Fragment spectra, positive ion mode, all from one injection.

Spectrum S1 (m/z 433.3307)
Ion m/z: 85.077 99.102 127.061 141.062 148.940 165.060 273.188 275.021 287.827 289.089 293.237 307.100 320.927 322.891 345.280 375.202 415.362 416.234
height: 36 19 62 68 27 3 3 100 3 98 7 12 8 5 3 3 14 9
Tentative composition C27H45O4+. This scan alone may not settle the call. Some main peaks are unassigned, so the spectrum may be mixed. Eluted at 888 s.

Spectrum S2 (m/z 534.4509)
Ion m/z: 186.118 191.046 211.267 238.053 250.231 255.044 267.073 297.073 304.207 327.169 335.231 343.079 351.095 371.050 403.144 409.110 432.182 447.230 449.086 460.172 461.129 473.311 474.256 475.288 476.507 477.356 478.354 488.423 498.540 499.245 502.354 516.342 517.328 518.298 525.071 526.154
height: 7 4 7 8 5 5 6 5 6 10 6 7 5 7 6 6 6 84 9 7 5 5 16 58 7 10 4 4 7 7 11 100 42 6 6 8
Composition C33H60NO4+; not identified further. This scan alone may not settle the call. Some main peaks are unassigned, so the spectrum may be mixed. Eluted at 912 s.

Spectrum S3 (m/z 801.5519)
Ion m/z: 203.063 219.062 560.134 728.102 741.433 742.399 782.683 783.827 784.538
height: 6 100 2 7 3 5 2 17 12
Tentative composition C48H73N4O6+. This scan alone may not settle the call. Eluted at 882 s.

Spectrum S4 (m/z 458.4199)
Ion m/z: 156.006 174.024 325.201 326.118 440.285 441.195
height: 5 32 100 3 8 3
Composition C27H56NO4+; not identified further. This scan alone may not settle the call. Some main peaks are unassigned, so the spectrum may be mixed. Eluted at 897 s.

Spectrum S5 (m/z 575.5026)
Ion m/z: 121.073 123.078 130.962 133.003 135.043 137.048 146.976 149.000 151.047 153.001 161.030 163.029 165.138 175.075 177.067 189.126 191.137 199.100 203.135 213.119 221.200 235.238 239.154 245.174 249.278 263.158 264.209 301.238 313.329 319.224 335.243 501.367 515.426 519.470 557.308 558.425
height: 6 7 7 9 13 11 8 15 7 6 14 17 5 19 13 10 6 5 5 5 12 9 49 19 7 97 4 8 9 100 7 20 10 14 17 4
Composition C37H67O4+; not identified further. This scan alone may not settle the call. Some main peaks are unassigned, so the spectrum may be mixed. Eluted at 911 s.

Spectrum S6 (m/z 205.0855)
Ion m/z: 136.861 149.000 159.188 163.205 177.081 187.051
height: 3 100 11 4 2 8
Tentative composition C12H13O3+. This scan alone may not settle the call. Some main peaks are unassigned, so the spectrum may be mixed. Eluted at 878 s.

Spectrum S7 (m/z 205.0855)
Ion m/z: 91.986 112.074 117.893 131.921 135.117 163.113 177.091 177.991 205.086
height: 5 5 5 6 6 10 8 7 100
Tentative composition C12H13O3+. This scan alone may not settle the call. Eluted at 878 s.

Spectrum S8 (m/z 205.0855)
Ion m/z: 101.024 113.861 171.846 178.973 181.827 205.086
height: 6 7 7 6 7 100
Tentative composition C12H13O3+. Eluted at 915 s.

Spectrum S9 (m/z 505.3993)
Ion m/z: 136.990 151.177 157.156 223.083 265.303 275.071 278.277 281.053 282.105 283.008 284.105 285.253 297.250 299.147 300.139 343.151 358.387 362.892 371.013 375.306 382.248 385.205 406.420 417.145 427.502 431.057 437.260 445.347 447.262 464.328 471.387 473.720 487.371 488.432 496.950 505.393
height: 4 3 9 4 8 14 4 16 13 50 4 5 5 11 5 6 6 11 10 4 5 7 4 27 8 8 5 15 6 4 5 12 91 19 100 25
Tentative composition C30H53N2O4+. This scan alone may not settle the call. Some main peaks are unassigned, so the spectrum may be mixed. Eluted at 914 s.

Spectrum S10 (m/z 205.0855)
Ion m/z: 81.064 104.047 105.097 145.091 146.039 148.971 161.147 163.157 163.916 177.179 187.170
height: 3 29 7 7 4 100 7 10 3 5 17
Tentative composition C12H13O3+. Some main peaks are unassigned, so the spectrum may be mixed. Eluted at 916 s.

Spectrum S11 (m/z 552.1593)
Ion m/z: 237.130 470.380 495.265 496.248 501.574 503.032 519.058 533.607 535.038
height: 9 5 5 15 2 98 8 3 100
Likely siloxane background ion. This scan alone may not settle the call. Eluted at 919 s.

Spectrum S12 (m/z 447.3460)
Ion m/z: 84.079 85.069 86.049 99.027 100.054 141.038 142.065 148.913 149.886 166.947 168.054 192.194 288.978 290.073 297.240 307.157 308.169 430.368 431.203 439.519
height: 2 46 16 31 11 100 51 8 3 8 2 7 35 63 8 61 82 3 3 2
Tentative composition C28H47O4+. This scan alone may not settle the call. Some main peaks are unassigned, so the spectrum may be mixed. Eluted at 900 s.

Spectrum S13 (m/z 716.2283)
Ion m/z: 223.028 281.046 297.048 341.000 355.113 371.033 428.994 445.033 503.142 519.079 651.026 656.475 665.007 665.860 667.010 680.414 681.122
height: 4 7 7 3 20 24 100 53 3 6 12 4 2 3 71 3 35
Likely siloxane background ion. This scan alone may not settle the call. Eluted at 910 s.

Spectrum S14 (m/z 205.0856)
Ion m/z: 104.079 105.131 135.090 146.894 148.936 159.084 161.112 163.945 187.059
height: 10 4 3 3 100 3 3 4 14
Tentative composition C12H13O3+. This scan alone may not settle the call. Some main peaks are unassigned, so the spectrum may be mixed. Eluted at 887 s.

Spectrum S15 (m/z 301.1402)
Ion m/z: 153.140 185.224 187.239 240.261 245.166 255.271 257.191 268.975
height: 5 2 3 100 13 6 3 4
Composition C16H22NaO4+; not identified further. This ion alone may not settle the call. Eluted at 911 s.

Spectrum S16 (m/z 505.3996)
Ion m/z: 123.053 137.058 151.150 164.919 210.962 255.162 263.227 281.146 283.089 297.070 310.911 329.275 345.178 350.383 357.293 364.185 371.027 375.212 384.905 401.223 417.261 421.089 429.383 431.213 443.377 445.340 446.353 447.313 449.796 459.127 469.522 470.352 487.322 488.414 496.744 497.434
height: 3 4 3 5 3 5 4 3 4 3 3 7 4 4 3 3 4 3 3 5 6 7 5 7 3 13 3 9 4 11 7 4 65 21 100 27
Tentative composition C30H53N2O4+. This scan alone may not settle the call. Some main peaks are unassigned, so the spectrum may be mixed. Eluted at 895 s.

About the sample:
Organism: Homo sapiens
Mass spectrometer: LTQ Velos ETD
Clinical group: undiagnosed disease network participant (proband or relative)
Material: blood plasma
Method: LC-MS/MS lipidomics, positive mode
Dataset: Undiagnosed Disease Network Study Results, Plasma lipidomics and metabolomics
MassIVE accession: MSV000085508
